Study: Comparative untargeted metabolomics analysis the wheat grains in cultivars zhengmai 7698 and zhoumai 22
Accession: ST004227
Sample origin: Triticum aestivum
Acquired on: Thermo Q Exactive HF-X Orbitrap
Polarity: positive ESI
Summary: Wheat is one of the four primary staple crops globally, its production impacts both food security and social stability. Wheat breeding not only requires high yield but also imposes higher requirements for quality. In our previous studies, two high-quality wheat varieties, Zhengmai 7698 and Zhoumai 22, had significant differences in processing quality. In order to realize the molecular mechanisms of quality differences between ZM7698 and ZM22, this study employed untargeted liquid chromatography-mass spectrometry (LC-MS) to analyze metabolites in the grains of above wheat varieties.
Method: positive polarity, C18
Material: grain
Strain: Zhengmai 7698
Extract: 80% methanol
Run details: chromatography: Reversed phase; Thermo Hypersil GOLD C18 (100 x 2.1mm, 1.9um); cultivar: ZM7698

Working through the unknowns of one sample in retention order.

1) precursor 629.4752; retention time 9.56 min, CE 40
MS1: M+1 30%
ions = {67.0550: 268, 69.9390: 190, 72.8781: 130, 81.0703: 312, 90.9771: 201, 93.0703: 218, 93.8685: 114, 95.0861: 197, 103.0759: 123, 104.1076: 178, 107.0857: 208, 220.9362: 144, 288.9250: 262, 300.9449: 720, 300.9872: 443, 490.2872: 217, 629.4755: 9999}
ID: Ion formula probably C37H66NaO6+. A better scan would help confirm this.

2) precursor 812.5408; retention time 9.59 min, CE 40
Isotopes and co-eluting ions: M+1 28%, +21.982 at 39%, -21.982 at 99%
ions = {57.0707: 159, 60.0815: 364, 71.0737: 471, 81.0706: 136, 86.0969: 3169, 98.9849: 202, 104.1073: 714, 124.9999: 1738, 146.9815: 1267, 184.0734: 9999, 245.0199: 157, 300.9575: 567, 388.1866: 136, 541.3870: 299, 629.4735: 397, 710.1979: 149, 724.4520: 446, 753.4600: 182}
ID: Likely formula C44H78NO10P ([M+H]+, ion C44H79NO10P+). Confidence 0.72.
Assigned peaks: 86.0969: C5H12N+ | 104.1073: C5H14NO+ | 124.9999: C2H6O4P+ | 184.0734: C5H15NO4P+

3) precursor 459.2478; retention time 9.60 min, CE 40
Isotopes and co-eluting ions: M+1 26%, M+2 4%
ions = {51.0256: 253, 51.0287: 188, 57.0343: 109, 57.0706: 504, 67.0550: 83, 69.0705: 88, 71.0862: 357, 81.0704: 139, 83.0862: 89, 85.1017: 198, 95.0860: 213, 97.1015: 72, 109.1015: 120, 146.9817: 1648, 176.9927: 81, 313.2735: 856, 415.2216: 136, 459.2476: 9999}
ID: Ion formula probably C21H41NaO7P+. Likely class: Glycerophospholipids. Confidence 0.59.
Possible structures for C21H41O7P [M+Na]+ (probability): CCCCCCCCCCCCCCCC(=O)OCC(O)COP1(=O)OCCO1 (in silico) (12%) | other (88%)
Assigned peaks: 57.0343: C3H5O+ | 57.0706: C4H9+ | 67.0550: C5H7+ | 69.0705: C5H9+ | 71.0862: C5H11+ | 81.0704: C6H9+ | 83.0862: C6H11+ | 85.1017: C6H13+ | 95.0860: C7H11+ | 97.1015: C7H13+ | 109.1015: C8H13+ | 146.9817: C2H5NaO4P+ | 176.9927: C3H7NaO5P+ | 313.2735: C19H37O3+ | 415.2216: C19H37NaO6P+ loss of C2H4O | 459.2476: C21H41NaO7P+ precursor

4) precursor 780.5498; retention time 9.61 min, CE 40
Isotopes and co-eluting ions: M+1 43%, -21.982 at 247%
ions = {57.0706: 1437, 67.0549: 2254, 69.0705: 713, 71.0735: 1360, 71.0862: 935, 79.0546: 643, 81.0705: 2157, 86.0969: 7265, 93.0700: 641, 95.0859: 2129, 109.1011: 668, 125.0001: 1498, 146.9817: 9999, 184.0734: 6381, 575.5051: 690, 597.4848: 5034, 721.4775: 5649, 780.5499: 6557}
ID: Likely formula C42H80NO8P ([M+Na]+, ion C42H80NNaO8P+). Likely class: Glycerophospholipids. Confidence 0.90.
Assigned peaks: 57.0706: C4H9+ | 67.0549: C5H7+ | 69.0705: C5H9+ | 71.0862: C5H11+ | 79.0546: C6H7+ | 81.0705: C6H9+ | 86.0969: C5H12N+ | 93.0700: C7H9+ | 95.0859: C7H11+ | 109.1011: C8H13+ | 146.9817: C2H5NaO4P+ | 721.4775: C39H71NaO8P+ loss of C3H9N | 780.5499: C42H80NNaO8P+ precursor

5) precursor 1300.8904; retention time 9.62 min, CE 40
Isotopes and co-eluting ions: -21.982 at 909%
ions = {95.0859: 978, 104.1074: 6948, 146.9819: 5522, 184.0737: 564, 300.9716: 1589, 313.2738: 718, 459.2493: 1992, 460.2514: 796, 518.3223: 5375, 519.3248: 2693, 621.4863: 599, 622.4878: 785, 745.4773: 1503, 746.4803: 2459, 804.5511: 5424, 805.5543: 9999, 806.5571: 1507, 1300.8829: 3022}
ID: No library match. No confident formula. Low-mass fragments fit 104.1074 C5H14NO+, 95.0859 C7H11+. Possible markers: 104.1074 (choline).

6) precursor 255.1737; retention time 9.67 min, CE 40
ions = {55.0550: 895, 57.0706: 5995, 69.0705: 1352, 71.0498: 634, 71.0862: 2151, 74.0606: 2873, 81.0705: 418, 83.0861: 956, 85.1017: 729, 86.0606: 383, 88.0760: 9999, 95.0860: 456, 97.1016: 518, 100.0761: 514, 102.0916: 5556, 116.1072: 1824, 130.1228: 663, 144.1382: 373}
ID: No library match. No confident formula. Low-mass fragments fit 97.1016 C7H13+, 85.1017 C6H13+, 83.0861 C6H11+, 71.0862 C5H11+, 71.0498 C4H7O+, 69.0705 C5H9+, 57.0706 C4H9+, 55.0550 C4H7+.

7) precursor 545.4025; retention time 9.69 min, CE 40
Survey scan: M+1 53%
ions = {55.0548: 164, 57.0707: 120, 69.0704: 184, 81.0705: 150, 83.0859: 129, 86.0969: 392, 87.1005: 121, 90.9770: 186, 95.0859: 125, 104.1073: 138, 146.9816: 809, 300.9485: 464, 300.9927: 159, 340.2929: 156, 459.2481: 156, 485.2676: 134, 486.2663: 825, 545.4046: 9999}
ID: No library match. No confident formula. Low-mass fragments fit 104.1073 C5H14NO+, 95.0859 C7H11+, 86.0969 C5H12N+, 83.0859 C6H11+, 81.0705 C6H9+, 69.0704 C5H9+, 57.0707 C4H9+, 55.0548 C4H7+. Possible markers: 104.1073 (choline), 86.0969 (leucine or isoleucine immonium).

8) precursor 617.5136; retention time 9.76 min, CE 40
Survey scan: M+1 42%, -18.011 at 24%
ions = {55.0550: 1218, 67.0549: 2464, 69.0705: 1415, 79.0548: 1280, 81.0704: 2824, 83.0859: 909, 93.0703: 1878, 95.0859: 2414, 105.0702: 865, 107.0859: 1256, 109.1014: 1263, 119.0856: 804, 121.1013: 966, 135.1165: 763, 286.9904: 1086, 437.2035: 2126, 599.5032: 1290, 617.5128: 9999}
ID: Ion formula probably C39H69O5+.
Assigned peaks: 55.0550: C4H7+ | 67.0549: C5H7+ | 69.0705: C5H9+ | 79.0548: C6H7+ | 81.0704: C6H9+ | 83.0859: C6H11+ | 93.0703: C7H9+ | 95.0859: C7H11+ | 105.0702: C8H9+ | 107.0859: C8H11+ | 109.1014: C8H13+ | 119.0856: C9H11+ | 121.1013: C9H13+ | 135.1165: C10H15+ | 599.5032: C39H67O4+ loss of H2O | 617.5128: C39H69O5+ precursor

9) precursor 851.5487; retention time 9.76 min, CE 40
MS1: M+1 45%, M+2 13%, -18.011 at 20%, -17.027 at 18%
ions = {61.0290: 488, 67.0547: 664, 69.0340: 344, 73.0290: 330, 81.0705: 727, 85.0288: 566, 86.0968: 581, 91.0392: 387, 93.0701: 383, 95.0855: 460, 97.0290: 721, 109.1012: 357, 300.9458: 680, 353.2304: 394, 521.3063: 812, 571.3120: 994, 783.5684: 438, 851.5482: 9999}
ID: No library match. No confident formula. Low-mass fragments fit 109.1012 C8H13+, 97.0290 C5H5O2+, 95.0855 C7H11+, 93.0701 C7H9+, 91.0392 C3H7O3+, 86.0968 C5H12N+, 85.0288 C4H5O2+, 81.0705 C6H9+, 73.0290 C3H5O2+, 69.0340 C4H5O+, 67.0547 C5H7+, 61.0290 C2H5O2+.

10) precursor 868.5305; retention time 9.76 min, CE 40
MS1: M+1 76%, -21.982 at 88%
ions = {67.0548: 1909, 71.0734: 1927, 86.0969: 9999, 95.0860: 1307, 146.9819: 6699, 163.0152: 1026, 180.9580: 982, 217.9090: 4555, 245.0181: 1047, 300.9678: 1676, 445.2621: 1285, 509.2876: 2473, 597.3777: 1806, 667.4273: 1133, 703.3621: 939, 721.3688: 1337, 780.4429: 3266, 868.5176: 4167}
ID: Tentatively the lipid PC 36:4;O4 (C44H80NO12P, [M+Na]+). Confidence 0.52.
Assigned peaks: 67.0548: C5H7+ | 86.0969: C5H12N+ | 95.0860: C7H11+ | 146.9819: C2H5NaO4P+ | 245.0181: C7H11NaO6P+ | 780.4429: C39H68NNaO11P+ loss of C5H12O

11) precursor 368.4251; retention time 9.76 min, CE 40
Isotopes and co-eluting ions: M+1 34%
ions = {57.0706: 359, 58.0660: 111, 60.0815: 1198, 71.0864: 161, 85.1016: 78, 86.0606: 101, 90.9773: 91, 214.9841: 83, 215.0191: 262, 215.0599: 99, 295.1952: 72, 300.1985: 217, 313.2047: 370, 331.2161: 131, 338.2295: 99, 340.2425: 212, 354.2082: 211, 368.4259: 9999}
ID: Likely formula C25H54N ([M]+, ion C25H54N+). Likely class: Organonitrogen compounds. Confidence 0.75.
Possible structures for C25H54N [M]+ (probability): docosyl(trimethyl)azanium, CCCCCCCCCCCCCCCCCCCCCC[N+](C)(C)C (48%) | other (52%)
Assigned peaks: 57.0706: C4H9+ | 58.0660: C3H8N+ | 60.0815: C3H10N+ | 71.0864: C5H11+ | 85.1016: C6H13+ | 368.4259: C25H54N+ precursor

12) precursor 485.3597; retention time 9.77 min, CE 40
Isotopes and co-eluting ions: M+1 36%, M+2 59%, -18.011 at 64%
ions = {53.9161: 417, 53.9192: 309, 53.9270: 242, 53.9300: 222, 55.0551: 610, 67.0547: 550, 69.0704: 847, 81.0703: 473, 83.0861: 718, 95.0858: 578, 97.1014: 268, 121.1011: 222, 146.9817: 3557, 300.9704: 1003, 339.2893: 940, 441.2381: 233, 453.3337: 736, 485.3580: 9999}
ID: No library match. No confident formula. Losses from the precursor: CH4O to 453.3337. Low-mass fragments fit 121.1011 C9H13+, 97.1014 C7H13+, 95.0858 C7H11+, 83.0861 C6H11+, 81.0703 C6H9+, 69.0704 C5H9+, 67.0547 C5H7+, 55.0551 C4H7+.

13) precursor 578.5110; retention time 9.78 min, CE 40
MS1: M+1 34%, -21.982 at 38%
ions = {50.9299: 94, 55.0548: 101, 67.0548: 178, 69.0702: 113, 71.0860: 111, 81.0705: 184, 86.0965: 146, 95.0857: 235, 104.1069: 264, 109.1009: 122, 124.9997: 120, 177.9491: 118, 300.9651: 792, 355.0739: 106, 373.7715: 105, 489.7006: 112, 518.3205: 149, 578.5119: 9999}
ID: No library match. No confident formula. Low-mass fragments fit 109.1009 C8H13+, 104.1069 C5H14NO+, 95.0857 C7H11+, 86.0965 C5H12N+, 81.0705 C6H9+, 71.0860 C5H11+, 69.0702 C5H9+, 67.0548 C5H7+, 55.0548 C4H7+. Possible markers: 104.1069 (choline), 86.0965 (leucine or isoleucine immonium).

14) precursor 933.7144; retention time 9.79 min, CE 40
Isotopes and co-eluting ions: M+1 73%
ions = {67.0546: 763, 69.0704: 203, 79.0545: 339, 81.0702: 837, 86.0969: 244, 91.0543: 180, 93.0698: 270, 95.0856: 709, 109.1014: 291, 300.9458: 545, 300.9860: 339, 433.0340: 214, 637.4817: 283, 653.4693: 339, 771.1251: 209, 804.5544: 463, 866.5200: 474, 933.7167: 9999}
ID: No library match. No confident formula. Low-mass fragments fit 109.1014 C8H13+, 95.0856 C7H11+, 93.0698 C7H9+, 91.0543 C7H7+, 86.0969 C5H12N+, 81.0702 C6H9+, 79.0545 C6H7+, 69.0704 C5H9+, 67.0546 C5H7+. Possible markers: 91.0543 (benzyl or tropylium), 86.0969 (leucine or isoleucine immonium).

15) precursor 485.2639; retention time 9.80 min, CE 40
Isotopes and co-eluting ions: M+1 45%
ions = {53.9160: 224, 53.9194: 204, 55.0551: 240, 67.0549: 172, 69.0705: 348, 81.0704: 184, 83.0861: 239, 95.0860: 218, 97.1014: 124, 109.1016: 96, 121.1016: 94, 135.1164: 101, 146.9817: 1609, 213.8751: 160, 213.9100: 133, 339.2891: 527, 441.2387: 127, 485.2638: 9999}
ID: Ion formula probably C23H43NaO7P+. Confidence 0.61.
Possible structures for C23H43O7P [M+Na]+ (probability): CCCCCCCCC=CCCCCCCCC(=O)OCC(O)COP1(=O)OCCO1 (in silico) (13%) | other (87%)
Assigned peaks: 55.0551: C4H7+ | 67.0549: C5H7+ | 69.0705: C5H9+ | 81.0704: C6H9+ | 83.0861: C6H11+ | 95.0860: C7H11+ | 97.1014: C7H13+ | 109.1016: C8H13+ | 121.1016: C9H13+ | 135.1164: C10H15+ | 146.9817: C2H5NaO4P+ | 441.2387: C21H39NaO6P+ loss of C2H4O | 485.2638: C23H43NaO7P+ precursor

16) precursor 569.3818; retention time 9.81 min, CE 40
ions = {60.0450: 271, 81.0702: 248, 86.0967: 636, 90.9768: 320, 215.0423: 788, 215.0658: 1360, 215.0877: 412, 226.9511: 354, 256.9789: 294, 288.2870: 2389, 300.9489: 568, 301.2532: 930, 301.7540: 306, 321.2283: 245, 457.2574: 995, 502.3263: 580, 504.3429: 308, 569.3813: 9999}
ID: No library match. No confident formula. Low-mass fragments fit 86.0967 C5H12N+, 81.0702 C6H9+, 60.0450 C2H6NO+. Possible markers: 86.0967 (leucine or isoleucine immonium).

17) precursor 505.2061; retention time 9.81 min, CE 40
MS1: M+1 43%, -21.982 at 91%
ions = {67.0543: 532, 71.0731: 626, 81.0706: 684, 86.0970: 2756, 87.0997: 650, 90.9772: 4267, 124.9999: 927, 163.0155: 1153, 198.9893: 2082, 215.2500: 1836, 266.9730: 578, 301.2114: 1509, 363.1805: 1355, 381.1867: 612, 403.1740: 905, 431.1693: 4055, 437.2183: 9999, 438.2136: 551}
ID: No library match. No confident formula. Low-mass fragments fit 86.0970 C5H12N+, 81.0706 C6H9+, 67.0543 C5H7+.

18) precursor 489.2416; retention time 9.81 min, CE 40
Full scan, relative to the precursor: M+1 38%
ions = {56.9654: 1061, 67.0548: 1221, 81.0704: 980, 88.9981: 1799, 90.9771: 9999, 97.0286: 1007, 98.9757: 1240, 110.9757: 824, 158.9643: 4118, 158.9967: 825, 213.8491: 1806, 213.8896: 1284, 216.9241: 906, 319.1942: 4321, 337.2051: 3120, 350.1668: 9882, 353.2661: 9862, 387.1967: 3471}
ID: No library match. Ranked ion formulas (unconfirmed): C22H43NaO6PS+ (score 0.12, explains 75%). Low-mass fragments fit 97.0286 C5H5O2+, 81.0704 C6H9+, 67.0548 C5H7+.

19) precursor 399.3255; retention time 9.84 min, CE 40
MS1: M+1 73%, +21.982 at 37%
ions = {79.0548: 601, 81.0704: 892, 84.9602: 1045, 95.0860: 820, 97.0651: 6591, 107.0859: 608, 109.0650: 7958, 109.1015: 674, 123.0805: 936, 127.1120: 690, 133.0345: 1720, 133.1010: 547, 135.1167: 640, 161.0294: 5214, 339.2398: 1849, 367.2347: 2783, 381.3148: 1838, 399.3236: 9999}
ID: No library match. No confident formula. Losses from the precursor: H2O to 381.3148. Low-mass fragments fit 135.1167 C10H15+, 133.1010 C10H13+, 127.1120 C8H15O+, 109.1015 C8H13+, 109.0650 C7H9O+, 107.0859 C8H11+, 97.0651 C6H9O+, 95.0860 C7H11+, 81.0704 C6H9+, 79.0548 C6H7+.

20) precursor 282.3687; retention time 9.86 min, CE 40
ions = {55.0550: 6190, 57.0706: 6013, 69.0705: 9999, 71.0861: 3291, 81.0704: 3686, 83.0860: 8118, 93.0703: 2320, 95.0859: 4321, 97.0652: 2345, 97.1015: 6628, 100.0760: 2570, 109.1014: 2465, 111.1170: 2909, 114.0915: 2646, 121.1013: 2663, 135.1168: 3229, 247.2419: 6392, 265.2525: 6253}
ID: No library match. No confident formula. Low-mass fragments fit 81.0704 C6H9+, 71.0861 C5H11+, 69.0705 C5H9+, 57.0706 C4H9+, 55.0550 C4H7+. The spectrum may be mixed.

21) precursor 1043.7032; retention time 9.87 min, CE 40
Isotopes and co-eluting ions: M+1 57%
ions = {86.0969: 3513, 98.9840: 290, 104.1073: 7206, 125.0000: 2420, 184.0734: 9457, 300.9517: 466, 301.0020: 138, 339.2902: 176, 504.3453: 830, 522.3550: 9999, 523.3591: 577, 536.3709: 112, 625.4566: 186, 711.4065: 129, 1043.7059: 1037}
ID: Composition C52H105N2O14P2+; not identified further. Confidence 0.99.
Assigned peaks: 86.0969: C5H12N+ | 104.1073: C5H14NO+ | 125.0000: C2H6O4P+ | 184.0734: C5H15NO4P+ | 300.9517: C6H7O10P2+ | 504.3453: C26H51NO6P+ | 1043.7059: C52H105N2O14P2+ precursor

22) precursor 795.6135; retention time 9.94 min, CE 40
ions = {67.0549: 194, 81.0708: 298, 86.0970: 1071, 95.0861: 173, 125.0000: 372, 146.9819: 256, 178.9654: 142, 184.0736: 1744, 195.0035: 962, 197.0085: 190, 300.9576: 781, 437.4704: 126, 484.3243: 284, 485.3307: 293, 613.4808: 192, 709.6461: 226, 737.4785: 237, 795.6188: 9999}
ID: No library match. No confident formula. Low-mass fragments fit 95.0861 C7H11+, 86.0970 C5H12N+, 81.0708 C6H9+, 67.0549 C5H7+.

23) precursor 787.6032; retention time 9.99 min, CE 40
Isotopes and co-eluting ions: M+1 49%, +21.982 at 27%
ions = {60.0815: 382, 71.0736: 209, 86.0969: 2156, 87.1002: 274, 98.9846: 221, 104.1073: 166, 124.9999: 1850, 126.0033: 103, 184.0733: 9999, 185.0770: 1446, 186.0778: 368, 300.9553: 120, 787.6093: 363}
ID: Composition C44H85NO8P+; not identified further. The selected precursor is its M+1 isotope peak. Confidence 0.97.

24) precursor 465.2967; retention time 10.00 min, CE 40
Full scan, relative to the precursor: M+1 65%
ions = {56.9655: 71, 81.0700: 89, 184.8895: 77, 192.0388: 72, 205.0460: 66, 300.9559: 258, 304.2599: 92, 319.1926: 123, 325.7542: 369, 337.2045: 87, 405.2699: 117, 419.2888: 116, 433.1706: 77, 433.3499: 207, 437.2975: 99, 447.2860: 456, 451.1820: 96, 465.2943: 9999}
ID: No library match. No confident formula. Losses from the precursor: H2O to 447.2860. Low-mass fragments fit 81.0700 C6H9+.

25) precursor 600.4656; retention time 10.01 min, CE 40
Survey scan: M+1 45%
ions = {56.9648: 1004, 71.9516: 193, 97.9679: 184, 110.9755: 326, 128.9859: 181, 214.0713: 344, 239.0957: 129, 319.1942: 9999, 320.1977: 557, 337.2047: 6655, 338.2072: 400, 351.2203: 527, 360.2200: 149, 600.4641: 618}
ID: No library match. Ranked ion formulas (unconfirmed): C34H66NO5S+ (score 0.12, explains 79%).
